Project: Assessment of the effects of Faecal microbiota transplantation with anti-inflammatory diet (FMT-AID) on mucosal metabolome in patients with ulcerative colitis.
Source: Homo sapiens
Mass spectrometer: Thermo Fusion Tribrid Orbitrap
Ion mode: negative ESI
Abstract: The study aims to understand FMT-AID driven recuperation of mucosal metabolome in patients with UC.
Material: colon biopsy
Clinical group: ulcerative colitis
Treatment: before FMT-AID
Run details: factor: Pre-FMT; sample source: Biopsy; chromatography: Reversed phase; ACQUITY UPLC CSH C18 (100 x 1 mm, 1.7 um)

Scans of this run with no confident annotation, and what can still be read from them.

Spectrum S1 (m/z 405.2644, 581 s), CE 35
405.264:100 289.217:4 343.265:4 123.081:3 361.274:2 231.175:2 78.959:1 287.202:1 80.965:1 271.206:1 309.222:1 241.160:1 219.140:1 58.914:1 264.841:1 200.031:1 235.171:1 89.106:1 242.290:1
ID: Tentatively 7-Ketodeoxycholic acid, CC(CCC(=O)O)C1CCC2C3C(=O)CC4CC(O)CCC4(C)C3CC(O)C12C or a related isomer (C24H38O5, [M-H]-). Likely class: Steroids and steroid derivatives. Confidence 0.60.
Peak formulas, by exact mass: 123.081 C8H11O-; 231.175 C16H23O-; 241.160 C17H21O-; 271.206 C19H27O-; 289.217 C19H29O2-; 309.222 C22H29O- loss of C2H8O4; 361.274 C23H37O3- loss of CO2; 405.264 C24H37O5- precursor
Chance of each structure for C24H38O5 [M-H]-: 0.29 3-alpha-7-beta-12-keto, CC(CCC(=O)O)C1CCC2C3C(O)CC4CC(O)CCC4(C)C3CC(=O)C12C; 0.15 7-Ketodeoxycholic acid, CC(CCC(=O)O)C1CCC2C3C(=O)CC4CC(O)CCC4(C)C3CC(O)C12C; 0.09 CC(CCC(=O)O)C1CCC2C3C(=O)CC4CCCC(O)C4(C)C3CC(O)C12C; 0.08 CC(CCC(=O)O)C1CCC2C3C(O)CC4CC(O)CCC4(C)C3C(=O)CC12C; 0.06 CC(CCC(=O)O)C1CC(=O)C2C3CCC4CC(O)CCC4(C)C3CC(O)C12C; 0.33 other

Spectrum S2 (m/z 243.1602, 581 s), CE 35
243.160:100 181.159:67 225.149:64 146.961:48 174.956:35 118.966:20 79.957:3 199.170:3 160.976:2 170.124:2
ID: [M-H]- of C13H24O4; probably Brassylic acid, O=C(O)CCCCCCCCCCCC(=O)O or a near isomer. Likely class: Fatty Acyls. Confidence 0.76.
Peak formulas, by exact mass: 181.159 C12H21O- loss of CH2O3; 225.149 C13H21O3- loss of H2O; 243.160 C13H23O4- precursor
Chance of each structure for C13H24O4 [M-H]-: 0.76 Brassylic acid, O=C(O)CCCCCCCCCCCC(=O)O; 0.24 other

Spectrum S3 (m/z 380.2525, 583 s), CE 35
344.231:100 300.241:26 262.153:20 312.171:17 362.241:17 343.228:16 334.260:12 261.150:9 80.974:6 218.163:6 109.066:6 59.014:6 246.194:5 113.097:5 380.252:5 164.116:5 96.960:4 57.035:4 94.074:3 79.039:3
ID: The ion is C22H35O5-. What was isolated is the M+1 isotope of that ion.

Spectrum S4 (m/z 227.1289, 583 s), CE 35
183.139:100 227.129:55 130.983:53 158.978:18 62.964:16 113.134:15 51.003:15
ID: A weak lead: FA 12:2;O2, C12H20O4, [M-H]-. Confidence 0.51.
Peak formulas, by exact mass: 113.134 C8H17-; 183.139 C11H19O2- loss of CO2; 227.129 C12H19O4- precursor

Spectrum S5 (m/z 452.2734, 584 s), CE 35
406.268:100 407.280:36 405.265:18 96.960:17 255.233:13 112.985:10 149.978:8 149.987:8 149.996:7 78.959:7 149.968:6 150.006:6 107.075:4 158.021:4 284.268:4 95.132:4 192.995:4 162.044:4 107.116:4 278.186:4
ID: The ion is C25H39O7-. What was isolated is the M+1 isotope of that ion.

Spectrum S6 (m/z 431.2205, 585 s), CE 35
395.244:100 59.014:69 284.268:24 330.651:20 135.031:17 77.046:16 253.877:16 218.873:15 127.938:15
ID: Tentatively CC(C)(C)c1cc(CCC(=O)OCC(CO)(CO)CO)cc(C(C)(C)C)c1O (C22H36O6, [M+Cl]-). This ion alone may not settle the call. Confidence 0.68.
Peak formulas, by exact mass: 59.014 C2H3O2-; 395.244 C22H35O6- loss of HCl

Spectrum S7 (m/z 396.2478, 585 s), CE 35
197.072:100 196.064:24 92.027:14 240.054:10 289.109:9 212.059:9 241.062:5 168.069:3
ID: The ion is C22H35O6-. What was isolated is the M+1 isotope of that ion.

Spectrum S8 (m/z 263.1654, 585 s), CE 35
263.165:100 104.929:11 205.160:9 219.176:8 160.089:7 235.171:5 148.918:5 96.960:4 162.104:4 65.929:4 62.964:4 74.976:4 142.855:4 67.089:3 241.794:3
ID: The ion is C16H23O3-. Possibly formed in the source.

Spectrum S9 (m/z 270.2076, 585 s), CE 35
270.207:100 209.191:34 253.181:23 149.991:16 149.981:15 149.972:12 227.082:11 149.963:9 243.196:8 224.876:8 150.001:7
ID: Likely formula C15H29NO3 ([M-H]-, ion C15H28NO3-).

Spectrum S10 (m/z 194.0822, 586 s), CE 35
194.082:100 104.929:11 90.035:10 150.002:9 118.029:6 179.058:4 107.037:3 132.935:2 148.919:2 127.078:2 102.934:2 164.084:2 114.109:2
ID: Ion formula probably C10H12NO3-.

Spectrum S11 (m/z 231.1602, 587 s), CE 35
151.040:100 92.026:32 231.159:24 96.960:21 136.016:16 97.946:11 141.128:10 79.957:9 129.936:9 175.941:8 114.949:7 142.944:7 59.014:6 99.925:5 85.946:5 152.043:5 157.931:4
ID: Ion formula probably C12H23O4-. This scan alone may not settle the call. Some main peaks are unassigned, so the spectrum may be mixed. The spectrum may be mixed.

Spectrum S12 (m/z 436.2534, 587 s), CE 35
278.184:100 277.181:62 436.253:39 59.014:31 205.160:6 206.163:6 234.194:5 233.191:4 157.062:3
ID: Likely formula C23H36N2O6 ([M-H]-, ion C23H35N2O6-). Likely class: Carboxylic acids and derivatives. What was isolated is the M+1 isotope of that ion. Confidence 0.90.

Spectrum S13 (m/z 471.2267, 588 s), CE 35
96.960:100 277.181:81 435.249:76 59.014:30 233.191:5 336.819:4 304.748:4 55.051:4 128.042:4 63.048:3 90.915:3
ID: Likely formula C23H36N2O6 ([M+Cl]-, ion C23H36ClN2O6-). Likely class: Carboxylic acids and derivatives. Confidence 0.93.
Peak formulas, by exact mass: 59.014 C2H3O2-; 233.191 C16H25O-; 277.181 C17H25O3-; 435.249 C23H35N2O6- loss of HCl
Chance of each structure for C23H36N2O6 [M+Cl]-: 0.21 CC(C)(C)c1cc(CCC(=O)OCCNC(=O)C(=O)NCCO)cc(C(C)(C)C)c1O (in silico); 0.79 other

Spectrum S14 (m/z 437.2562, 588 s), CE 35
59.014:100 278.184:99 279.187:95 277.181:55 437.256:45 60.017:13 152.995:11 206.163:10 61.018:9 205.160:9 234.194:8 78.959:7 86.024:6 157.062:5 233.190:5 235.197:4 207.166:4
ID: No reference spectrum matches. No formula scored well.

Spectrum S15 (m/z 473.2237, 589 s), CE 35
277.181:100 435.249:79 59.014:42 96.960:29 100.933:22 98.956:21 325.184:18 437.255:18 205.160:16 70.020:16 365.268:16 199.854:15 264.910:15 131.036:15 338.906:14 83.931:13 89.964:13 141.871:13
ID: Likely formula C23H36N2O6 ([M+Cl]-, ion C23H36ClN2O6-). Likely class: Carboxylic acids and derivatives. What was isolated is the M+2 isotope of that ion. Confidence 0.83.
